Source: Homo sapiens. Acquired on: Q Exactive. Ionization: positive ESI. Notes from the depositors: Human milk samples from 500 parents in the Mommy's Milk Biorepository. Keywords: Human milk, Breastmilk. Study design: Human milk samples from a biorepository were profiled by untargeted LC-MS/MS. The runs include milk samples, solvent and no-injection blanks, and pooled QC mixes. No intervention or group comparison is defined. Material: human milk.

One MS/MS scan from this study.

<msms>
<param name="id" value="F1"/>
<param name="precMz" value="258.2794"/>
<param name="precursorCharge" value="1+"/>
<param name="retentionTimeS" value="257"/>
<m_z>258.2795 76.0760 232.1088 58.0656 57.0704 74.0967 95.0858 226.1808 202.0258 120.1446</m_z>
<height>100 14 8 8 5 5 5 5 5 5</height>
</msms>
Tentative composition C16H36NO+.
